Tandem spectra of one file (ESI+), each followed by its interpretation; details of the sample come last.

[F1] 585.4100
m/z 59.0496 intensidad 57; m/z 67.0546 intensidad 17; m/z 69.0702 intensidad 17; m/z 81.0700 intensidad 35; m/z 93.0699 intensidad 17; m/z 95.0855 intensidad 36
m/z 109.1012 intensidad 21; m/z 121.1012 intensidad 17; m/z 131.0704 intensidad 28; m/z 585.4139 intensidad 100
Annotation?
Best ion formula, uncertain: C34H58NaO6+. Another ion of the same compound would help confirm this. Eluted at 5.6 min.
Peak formulas, by exact mass: m/z 585.4139 precursor | m/z 131.0704 C6H11O3+ | m/z 109.1012 C8H13+ | m/z 95.0855 C7H11+ | m/z 93.0699 C7H9+ | m/z 81.0700 C6H9+ | m/z 69.0702 C5H9+ | m/z 67.0546 C5H7+ | m/z 59.0496 C3H7O+

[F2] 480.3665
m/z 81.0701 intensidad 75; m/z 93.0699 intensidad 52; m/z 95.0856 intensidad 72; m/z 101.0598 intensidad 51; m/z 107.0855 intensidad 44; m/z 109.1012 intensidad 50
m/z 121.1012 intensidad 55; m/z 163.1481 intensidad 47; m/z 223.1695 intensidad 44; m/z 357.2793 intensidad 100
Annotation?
Formula candidates: C28H50NO5+ (88% of fragment height). Under C28H50NO5+: fragment formulas: 223.1695 C14H23O2+, 163.1481 C12H19+, 109.1012 C8H13+, 107.0855 C8H11+, 101.0598 C5H9O2+, 95.0856 C7H11+, 93.0699 C7H9+, 81.0701 C6H9+. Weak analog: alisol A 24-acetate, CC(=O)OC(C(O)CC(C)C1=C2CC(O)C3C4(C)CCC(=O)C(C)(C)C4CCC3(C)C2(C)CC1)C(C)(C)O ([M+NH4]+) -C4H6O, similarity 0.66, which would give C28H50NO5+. Eluted at 5.6 min.

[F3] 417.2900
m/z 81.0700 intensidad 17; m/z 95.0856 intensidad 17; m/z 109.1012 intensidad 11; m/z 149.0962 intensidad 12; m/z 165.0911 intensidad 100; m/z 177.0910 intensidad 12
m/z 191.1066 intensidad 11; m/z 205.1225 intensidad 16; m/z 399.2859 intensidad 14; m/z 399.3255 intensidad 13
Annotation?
Small ions: 109.1012 C8H13+, 95.0856 C7H11+, 81.0700 C6H9+. Eluted at 5.6 min.

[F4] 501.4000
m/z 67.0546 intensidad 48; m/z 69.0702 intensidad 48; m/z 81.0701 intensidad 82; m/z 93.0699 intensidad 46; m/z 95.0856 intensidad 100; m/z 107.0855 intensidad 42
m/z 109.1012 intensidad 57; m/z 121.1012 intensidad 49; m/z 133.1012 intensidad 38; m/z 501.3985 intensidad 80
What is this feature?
Small ions: 133.1012 C10H13+, 109.1012 C8H13+, 107.0855 C8H11+, 95.0856 C7H11+, 93.0699 C7H9+, 81.0701 C6H9+, 69.0702 C5H9+, 67.0546 C5H7+. Formula candidates: C26H53N4O5+ (96% of fragment height). Eluted at 5.6 min.

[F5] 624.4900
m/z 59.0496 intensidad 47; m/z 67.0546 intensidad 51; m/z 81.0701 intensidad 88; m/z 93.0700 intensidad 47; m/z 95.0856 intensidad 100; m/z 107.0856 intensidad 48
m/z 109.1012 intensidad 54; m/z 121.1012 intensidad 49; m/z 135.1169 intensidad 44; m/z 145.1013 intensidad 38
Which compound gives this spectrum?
Small ions: 145.1013 C11H13+, 135.1169 C10H15+, 109.1012 C8H13+, 107.0856 C8H11+, 95.0856 C7H11+, 93.0700 C7H9+, 81.0701 C6H9+, 67.0546 C5H7+, 59.0496 C3H7O+. Eluted at 5.6 min.

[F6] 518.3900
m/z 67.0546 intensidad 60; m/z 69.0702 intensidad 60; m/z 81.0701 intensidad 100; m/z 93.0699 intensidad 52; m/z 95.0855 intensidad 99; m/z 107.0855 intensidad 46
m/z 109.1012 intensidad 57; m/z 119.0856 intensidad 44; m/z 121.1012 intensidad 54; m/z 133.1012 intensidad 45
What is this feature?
Small ions: 133.1012 C10H13+, 119.0856 C9H11+, 109.1012 C8H13+, 107.0855 C8H11+, 95.0855 C7H11+, 93.0699 C7H9+, 81.0701 C6H9+, 69.0702 C5H9+, 67.0546 C5H7+. Eluted at 5.6 min.

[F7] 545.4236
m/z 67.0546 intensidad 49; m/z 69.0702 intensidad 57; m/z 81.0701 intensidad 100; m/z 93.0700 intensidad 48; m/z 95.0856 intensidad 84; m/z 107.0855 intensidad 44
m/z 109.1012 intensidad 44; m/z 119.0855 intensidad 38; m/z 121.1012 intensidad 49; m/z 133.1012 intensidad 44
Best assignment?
Best ion formula, uncertain: C34H57O5+. A better scan would help confirm this. Eluted at 5.6 min.
Peak formulas, by exact mass: m/z 133.1012 C10H13+ | m/z 119.0855 C9H11+ | m/z 109.1012 C8H13+ | m/z 107.0855 C8H11+ | m/z 95.0856 C7H11+ | m/z 93.0700 C7H9+ | m/z 81.0701 C6H9+ | m/z 69.0702 C5H9+ | m/z 67.0546 C5H7+

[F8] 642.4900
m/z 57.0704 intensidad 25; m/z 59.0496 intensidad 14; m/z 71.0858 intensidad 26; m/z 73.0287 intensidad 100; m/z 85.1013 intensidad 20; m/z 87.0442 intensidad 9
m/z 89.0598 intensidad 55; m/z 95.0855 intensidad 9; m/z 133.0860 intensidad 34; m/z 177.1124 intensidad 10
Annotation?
Small ions: 95.0855 C7H11+, 89.0598 C4H9O2+, 87.0442 C4H7O2+, 85.1013 C6H13+, 73.0287 C3H5O2+, 71.0858 C5H11+, 59.0496 C3H7O+, 57.0704 C4H9+. Formula candidates: C36H68NO8+ (97% of fragment height). Eluted at 5.6 min.

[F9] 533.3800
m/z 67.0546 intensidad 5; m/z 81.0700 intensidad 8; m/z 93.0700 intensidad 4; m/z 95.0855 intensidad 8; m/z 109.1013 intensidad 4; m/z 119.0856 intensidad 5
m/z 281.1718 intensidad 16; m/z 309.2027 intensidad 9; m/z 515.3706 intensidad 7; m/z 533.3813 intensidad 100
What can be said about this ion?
Best ion formula, uncertain: C30H54NaO6+. Another ion of the same compound would help confirm this. Eluted at 5.6 min.
Peak formulas, by exact mass: m/z 533.3813 precursor | m/z 515.3706 C30H52NaO5+ (loss of H2O) | m/z 309.2027 C16H30NaO4+ | m/z 281.1718 C14H26NaO4+ | m/z 119.0856 C9H11+ | m/z 109.1013 C8H13+ | m/z 95.0855 C7H11+ | m/z 93.0700 C7H9+ | m/z 81.0700 C6H9+ | m/z 67.0546 C5H7+

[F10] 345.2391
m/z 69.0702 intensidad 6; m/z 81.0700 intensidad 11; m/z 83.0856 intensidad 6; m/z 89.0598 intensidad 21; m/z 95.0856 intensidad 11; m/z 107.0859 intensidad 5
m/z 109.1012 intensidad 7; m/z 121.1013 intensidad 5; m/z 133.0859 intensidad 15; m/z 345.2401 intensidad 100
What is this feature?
Best ion formula, uncertain: C20H34NaO3+. Another ion of the same compound would help confirm this. Eluted at 5.7 min.
Peak formulas, by exact mass: m/z 345.2401 precursor | m/z 109.1012 C8H13+ | m/z 107.0859 C8H11+ | m/z 95.0856 C7H11+ | m/z 83.0856 C6H11+ | m/z 81.0700 C6H9+ | m/z 69.0702 C5H9+

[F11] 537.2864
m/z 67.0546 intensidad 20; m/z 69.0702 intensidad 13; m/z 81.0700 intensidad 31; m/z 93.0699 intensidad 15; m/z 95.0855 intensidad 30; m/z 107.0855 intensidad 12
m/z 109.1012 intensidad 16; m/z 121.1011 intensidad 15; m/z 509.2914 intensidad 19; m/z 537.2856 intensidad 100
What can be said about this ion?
Ion C33H37N4O3+, likely [M+H]+ of C33H36N4O3; structure open. Eluted at 5.7 min.
Peak formulas, by exact mass: m/z 537.2856 precursor | m/z 509.2914 C32H37N4O2+ (loss of CO) | m/z 109.1012 C8H13+ | m/z 107.0855 C8H11+ | m/z 95.0855 C7H11+ | m/z 93.0699 C7H9+ | m/z 81.0700 C6H9+ | m/z 69.0702 C5H9+ | m/z 67.0546 C5H7+

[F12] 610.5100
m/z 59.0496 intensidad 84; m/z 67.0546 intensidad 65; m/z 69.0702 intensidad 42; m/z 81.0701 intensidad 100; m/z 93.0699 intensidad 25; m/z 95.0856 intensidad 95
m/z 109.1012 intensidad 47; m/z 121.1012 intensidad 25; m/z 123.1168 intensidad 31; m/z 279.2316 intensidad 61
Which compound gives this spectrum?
Small ions: 123.1168 C9H15+, 109.1012 C8H13+, 95.0856 C7H11+, 93.0699 C7H9+, 81.0701 C6H9+, 69.0702 C5H9+, 67.0546 C5H7+, 59.0496 C3H7O+. Eluted at 5.7 min.

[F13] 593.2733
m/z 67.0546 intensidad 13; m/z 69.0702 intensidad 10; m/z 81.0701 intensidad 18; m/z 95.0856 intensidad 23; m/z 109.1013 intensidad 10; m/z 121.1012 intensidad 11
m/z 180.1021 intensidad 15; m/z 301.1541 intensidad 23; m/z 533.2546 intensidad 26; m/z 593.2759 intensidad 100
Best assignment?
Mass differences fit C2H4O2 to 533.2546. Small ions: 109.1013 C8H13+, 95.0856 C7H11+, 81.0701 C6H9+, 69.0702 C5H9+, 67.0546 C5H7+. Eluted at 5.7 min.

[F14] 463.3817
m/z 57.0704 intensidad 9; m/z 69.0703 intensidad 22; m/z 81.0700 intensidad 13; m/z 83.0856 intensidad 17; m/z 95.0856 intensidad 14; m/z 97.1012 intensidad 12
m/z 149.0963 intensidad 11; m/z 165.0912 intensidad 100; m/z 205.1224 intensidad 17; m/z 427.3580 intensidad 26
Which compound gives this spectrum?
Small ions: 97.1012 C7H13+, 95.0856 C7H11+, 83.0856 C6H11+, 81.0700 C6H9+, 69.0703 C5H9+, 57.0704 C4H9+. Formula candidates: C26H55O4S+ (100% of fragment height). Eluted at 5.7 min.

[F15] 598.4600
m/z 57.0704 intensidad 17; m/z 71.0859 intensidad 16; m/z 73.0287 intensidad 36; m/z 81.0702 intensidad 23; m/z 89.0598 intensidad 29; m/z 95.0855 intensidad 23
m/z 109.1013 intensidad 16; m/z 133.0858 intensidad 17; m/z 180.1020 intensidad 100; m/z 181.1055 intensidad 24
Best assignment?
Small ions: 109.1013 C8H13+, 95.0855 C7H11+, 89.0598 C4H9O2+, 81.0702 C6H9+, 73.0287 C3H5O2+, 71.0859 C5H11+, 57.0704 C4H9+. Eluted at 5.8 min.

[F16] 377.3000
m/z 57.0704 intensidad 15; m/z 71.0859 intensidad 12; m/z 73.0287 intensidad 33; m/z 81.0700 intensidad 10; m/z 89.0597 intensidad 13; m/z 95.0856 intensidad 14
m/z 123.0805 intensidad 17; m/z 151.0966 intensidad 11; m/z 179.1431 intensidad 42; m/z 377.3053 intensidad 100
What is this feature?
Small ions: 95.0856 C7H11+, 89.0597 C4H9O2+, 81.0700 C6H9+, 73.0287 C3H5O2+, 71.0859 C5H11+, 57.0704 C4H9+. Formula candidates: C19H41N2O5+ (92% of fragment height). Eluted at 5.8 min.

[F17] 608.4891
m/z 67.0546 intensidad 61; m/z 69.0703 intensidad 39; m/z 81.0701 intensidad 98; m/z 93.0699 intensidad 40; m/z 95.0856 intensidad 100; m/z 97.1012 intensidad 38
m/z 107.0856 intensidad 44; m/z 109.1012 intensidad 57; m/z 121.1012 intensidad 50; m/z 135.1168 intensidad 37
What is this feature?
Formula candidates: C36H66NO6+ (100% of fragment height). The first would be C36H62O6 as [M+NH4]+. Under C36H66NO6+: fragments: 135.1168 C10H15+, 109.1012 C8H13+, 107.0856 C8H11+, 97.1012 C7H13+, 95.0856 C7H11+, 93.0699 C7H9+, 81.0701 C6H9+, 69.0703 C5H9+, 67.0546 C5H7+. Eluted at 5.8 min.

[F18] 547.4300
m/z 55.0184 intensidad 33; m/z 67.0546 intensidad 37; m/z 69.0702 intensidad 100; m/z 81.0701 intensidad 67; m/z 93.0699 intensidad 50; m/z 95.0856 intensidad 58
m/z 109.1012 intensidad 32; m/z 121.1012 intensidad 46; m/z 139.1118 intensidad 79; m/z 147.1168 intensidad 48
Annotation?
Small ions: 147.1168 C11H15+, 109.1012 C8H13+, 95.0856 C7H11+, 93.0699 C7H9+, 81.0701 C6H9+, 69.0702 C5H9+, 67.0546 C5H7+, 55.0184 C3H3O+. Eluted at 5.8 min.

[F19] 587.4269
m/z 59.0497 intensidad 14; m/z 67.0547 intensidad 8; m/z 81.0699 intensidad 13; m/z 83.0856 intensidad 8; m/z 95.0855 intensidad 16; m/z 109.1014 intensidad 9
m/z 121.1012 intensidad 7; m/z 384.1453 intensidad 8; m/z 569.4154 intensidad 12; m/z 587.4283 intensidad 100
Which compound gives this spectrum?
Best ion formula, uncertain: C36H59O6+. Another ion of the same compound would help confirm this. Eluted at 5.8 min.
Peak formulas, by exact mass: m/z 587.4283 precursor | m/z 109.1014 C8H13+ | m/z 95.0855 C7H11+ | m/z 83.0856 C6H11+ | m/z 81.0699 C6H9+ | m/z 67.0547 C5H7+ | m/z 59.0497 C3H7O+

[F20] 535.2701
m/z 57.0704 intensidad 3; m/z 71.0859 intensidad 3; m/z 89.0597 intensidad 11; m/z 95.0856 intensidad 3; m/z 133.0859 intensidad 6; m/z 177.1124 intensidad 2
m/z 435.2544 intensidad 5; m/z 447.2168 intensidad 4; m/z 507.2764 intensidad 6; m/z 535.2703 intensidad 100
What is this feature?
Mass differences fit CO to 507.2764. Small ions: 95.0856 C7H11+, 89.0597 C4H9O2+, 71.0859 C5H11+, 57.0704 C4H9+. Formula candidates: C32H39O7+ (96% of fragment height). Eluted at 5.8 min.

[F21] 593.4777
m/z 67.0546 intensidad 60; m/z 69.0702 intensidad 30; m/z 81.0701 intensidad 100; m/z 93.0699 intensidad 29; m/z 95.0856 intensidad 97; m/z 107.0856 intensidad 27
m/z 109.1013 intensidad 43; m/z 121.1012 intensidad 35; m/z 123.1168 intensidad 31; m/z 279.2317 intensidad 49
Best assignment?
Best ion formula, uncertain: C36H65O6+. Eluted at 5.9 min.
Peak formulas, by exact mass: m/z 279.2317 C18H31O2+ | m/z 123.1168 C9H15+ | m/z 109.1013 C8H13+ | m/z 107.0856 C8H11+ | m/z 95.0856 C7H11+ | m/z 93.0699 C7H9+ | m/z 81.0701 C6H9+ | m/z 69.0702 C5H9+ | m/z 67.0546 C5H7+

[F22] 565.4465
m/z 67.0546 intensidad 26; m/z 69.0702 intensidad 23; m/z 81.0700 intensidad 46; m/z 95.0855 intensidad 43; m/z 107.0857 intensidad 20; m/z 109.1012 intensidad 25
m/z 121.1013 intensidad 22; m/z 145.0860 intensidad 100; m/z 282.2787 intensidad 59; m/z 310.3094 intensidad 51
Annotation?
Best ion formula, uncertain: C34H61O6+. A better scan would help confirm this. Eluted at 5.9 min.
Peak formulas, by exact mass: m/z 145.0860 C7H13O3+ | m/z 109.1012 C8H13+ | m/z 107.0857 C8H11+ | m/z 95.0855 C7H11+ | m/z 81.0700 C6H9+ | m/z 69.0702 C5H9+ | m/z 67.0546 C5H7+

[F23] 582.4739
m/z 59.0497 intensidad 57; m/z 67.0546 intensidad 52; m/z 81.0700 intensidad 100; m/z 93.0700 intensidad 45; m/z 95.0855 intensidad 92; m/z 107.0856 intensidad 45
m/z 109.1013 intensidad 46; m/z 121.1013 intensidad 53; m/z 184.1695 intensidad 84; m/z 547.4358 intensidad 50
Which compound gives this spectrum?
The ion is C34H64NO6+. A better scan would help confirm this. Eluted at 5.9 min.
Peak formulas, by exact mass: m/z 547.4358 C34H59O5+ (loss of H2O + NH3) | m/z 184.1695 C11H22NO+ | m/z 109.1013 C8H13+ | m/z 107.0856 C8H11+ | m/z 95.0855 C7H11+ | m/z 93.0700 C7H9+ | m/z 81.0700 C6H9+ | m/z 67.0546 C5H7+ | m/z 59.0497 C3H7O+

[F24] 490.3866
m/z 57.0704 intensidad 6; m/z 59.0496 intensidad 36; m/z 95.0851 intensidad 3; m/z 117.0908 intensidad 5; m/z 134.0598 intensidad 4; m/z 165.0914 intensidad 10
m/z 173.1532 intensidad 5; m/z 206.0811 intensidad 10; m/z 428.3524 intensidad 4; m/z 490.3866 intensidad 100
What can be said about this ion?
Best ion formula, uncertain: C30H52NO4+. Eluted at 5.9 min.
Peak formulas, by exact mass: m/z 490.3866 precursor | m/z 428.3524 C28H46NO2+ (loss of C2H6O2) | m/z 206.0811 C11H12NO3+ | m/z 173.1532 C10H21O2+ | m/z 165.0914 C10H13O2+ | m/z 134.0598 C8H8NO+ | m/z 117.0908 C6H13O2+ | m/z 95.0851 C7H11+ | m/z 59.0496 C3H7O+ | m/z 57.0704 C4H9+

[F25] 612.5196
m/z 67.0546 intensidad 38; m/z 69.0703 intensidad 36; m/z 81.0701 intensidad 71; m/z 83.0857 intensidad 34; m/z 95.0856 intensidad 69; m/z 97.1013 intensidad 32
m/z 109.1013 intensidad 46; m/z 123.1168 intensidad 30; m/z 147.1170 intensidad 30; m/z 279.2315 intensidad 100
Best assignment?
Likely the lipid FA 36:3;O4 (C36H66O6, [M+NH4]+). Eluted at 6.0 min.
Peak formulas, by exact mass: m/z 279.2315 C18H31O2+ | m/z 147.1170 C11H15+ | m/z 123.1168 C9H15+ | m/z 109.1013 C8H13+ | m/z 97.1013 C7H13+ | m/z 95.0856 C7H11+ | m/z 83.0857 C6H11+ | m/z 81.0701 C6H9+ | m/z 69.0703 C5H9+ | m/z 67.0546 C5H7+

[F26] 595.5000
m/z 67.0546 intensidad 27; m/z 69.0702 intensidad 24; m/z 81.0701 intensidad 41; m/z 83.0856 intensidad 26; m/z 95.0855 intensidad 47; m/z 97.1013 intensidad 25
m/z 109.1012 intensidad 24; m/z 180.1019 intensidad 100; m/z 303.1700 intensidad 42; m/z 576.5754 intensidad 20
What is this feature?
Small ions: 109.1012 C8H13+, 97.1013 C7H13+, 95.0855 C7H11+, 83.0856 C6H11+, 81.0701 C6H9+, 69.0702 C5H9+, 67.0546 C5H7+. Eluted at 6.1 min.

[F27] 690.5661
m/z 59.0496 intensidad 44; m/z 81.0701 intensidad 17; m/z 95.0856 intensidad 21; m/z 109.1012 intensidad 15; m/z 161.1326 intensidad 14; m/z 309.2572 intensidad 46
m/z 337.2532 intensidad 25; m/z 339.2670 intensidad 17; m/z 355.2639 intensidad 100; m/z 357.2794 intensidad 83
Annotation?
Ion C42H76NO6+, likely [M+NH4]+ of C42H72O6; structure open. Eluted at 6.3 min.
Peak formulas, by exact mass: m/z 357.2794 C24H37O2+ | m/z 355.2639 C24H35O2+ | m/z 339.2670 C24H35O+ | m/z 337.2532 C24H33O+ | m/z 309.2572 C23H33+ | m/z 161.1326 C12H17+ | m/z 109.1012 C8H13+ | m/z 95.0856 C7H11+ | m/z 81.0701 C6H9+ | m/z 59.0496 C3H7O+
Structure candidates for C42H72O6 [M+NH4]+, most likely first: CCCCCCCCC=CCCCCCCCC(=O)OC1CCC2(C)C(C1)CC(O)C1C2CC(O)C2(C)C(C(C)CCC(=O)O)CCC12 0.12 | CCCCCCC(O)CCCCCCCCCCC(=O)OC1CCC2(C)C(CCC3C2CC(=O)C2(C)C(C(C)CCC(=O)O)CCC32)C1 (in silico) 0.05 | none of these 0.83

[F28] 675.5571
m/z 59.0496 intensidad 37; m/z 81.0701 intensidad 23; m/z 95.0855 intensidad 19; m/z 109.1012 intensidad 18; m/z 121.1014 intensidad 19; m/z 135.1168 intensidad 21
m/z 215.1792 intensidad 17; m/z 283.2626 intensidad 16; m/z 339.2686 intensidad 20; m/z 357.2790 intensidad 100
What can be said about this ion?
Ion C42H75O6+, likely [M+H]+ of C42H74O6; structure open. A better scan would help confirm this. Eluted at 6.6 min.
Peak formulas, by exact mass: m/z 357.2790 C24H37O2+ | m/z 339.2686 C24H35O+ | m/z 283.2626 C18H35O2+ | m/z 215.1792 C16H23+ | m/z 135.1168 C10H15+ | m/z 109.1012 C8H13+ | m/z 95.0855 C7H11+ | m/z 81.0701 C6H9+ | m/z 59.0496 C3H7O+
Structure candidates for C42H74O6 [M+H]+, most likely first: CCCCCCC(O)CCCCCCCCCCC(=O)OC1CCC2(C)C(CCC3C2CC(O)C2(C)C(C(C)CCC(=O)O)CCC32)C1 (in silico) 0.06 | CCCCCCC(O)CCCCCCCCCCC(=O)OC1CCC2(C)C(C1)CC(O)C1C2CCC2(C)C(C(C)CCC(=O)O)CCC12 (in silico) 0.04 | none of these 0.90

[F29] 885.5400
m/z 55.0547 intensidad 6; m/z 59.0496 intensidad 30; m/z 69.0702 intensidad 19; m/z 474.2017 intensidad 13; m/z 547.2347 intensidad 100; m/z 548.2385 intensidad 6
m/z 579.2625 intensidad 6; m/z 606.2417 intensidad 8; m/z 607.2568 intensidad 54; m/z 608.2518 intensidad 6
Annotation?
Best ion formula, uncertain: C45H83NaO13P+. Eluted at 6.7 min.

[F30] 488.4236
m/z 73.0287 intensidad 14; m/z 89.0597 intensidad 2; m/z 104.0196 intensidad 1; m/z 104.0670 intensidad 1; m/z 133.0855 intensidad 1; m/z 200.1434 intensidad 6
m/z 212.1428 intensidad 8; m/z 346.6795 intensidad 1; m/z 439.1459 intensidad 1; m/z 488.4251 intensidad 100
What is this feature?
Small ions: 89.0597 C4H9O2+, 73.0287 C3H5O2+. Eluted at 6.7 min.

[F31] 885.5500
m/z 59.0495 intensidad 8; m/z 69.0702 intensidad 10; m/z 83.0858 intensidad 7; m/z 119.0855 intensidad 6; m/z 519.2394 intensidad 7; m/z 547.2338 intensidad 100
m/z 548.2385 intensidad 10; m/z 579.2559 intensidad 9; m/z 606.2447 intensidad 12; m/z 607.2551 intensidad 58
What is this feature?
[M+H]+ of C55H72N4O6; a weak lead is Pheophytin-b, C=Cc1c(C)c2cc3nc(c4c5[nH]c(cc6nc(cc1[nH]2)C(C=O)=C6CC)c(C)c5C(=O)C4C(=O)OC)C(CCC(=O)OCC=C(C)CCCC(C)CCCC(C)CCCC(C)C)C3C or something close to it. Eluted at 6.9 min.
Peak formulas, by exact mass: m/z 607.2551 C35H35N4O6+ | m/z 606.2447 C35H34N4O6+• | m/z 547.2338 C33H31N4O4+ | m/z 519.2394 C32H31N4O3+ | m/z 119.0855 C9H11+ | m/z 83.0858 C6H11+ | m/z 69.0702 C5H9+ | m/z 59.0495 C3H7O+
Structure candidates for C55H72N4O6 [M+H]+, most likely first: Pheophytin-b, C=Cc1c(C)c2cc3nc(c4c5[nH]c(cc6nc(cc1[nH]2)C(C=O)=C6CC)c(C)c5C(=O)C4C(=O)OC)C(CCC(=O)OCC=C(C)CCCC(C)CCCC(C)CCCC(C)C)C3C 0.64 | none of these 0.36

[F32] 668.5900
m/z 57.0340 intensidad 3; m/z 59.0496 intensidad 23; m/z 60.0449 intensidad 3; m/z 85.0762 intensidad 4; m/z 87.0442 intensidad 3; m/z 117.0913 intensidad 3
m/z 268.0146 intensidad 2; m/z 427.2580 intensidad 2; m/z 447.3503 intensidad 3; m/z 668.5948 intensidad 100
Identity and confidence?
Small ions: 87.0442 C4H7O2+, 85.0762 C4H9N2+, 60.0449 C2H6NO+, 59.0496 C3H7O+, 57.0340 C3H5O+. Eluted at 7.1 min.

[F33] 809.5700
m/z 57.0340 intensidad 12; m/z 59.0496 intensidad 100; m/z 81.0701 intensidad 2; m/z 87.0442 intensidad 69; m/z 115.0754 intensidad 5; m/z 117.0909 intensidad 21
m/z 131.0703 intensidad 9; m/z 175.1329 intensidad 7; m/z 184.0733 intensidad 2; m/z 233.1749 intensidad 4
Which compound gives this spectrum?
Small ions: 87.0442 C4H7O2+, 59.0496 C3H7O+, 57.0340 C3H5O+. Eluted at 7.2 min.

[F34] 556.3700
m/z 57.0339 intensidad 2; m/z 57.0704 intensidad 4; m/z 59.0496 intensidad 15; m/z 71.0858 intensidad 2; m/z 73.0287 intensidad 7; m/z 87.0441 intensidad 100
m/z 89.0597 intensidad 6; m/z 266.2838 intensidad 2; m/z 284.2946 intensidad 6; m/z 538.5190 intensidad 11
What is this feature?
Small ions: 89.0597 C4H9O2+, 87.0441 C4H7O2+, 73.0287 C3H5O2+, 59.0496 C3H7O+. Formula candidates: C26H54NO11+ (83% of fragment height). Eluted at 7.2 min.

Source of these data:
Species: Homo sapiens
Acquired on: Q Exactive
Study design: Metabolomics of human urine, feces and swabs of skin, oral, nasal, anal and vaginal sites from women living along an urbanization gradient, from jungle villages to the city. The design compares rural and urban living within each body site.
Clinical group: healthy
Extract: ethanol-water (9:1)
Material: feces
Method: C18 positive ESI, Q Exactive
Study: Amerindians UrbanizationGradient
Keywords: feces, urine, skin, urban
Accession: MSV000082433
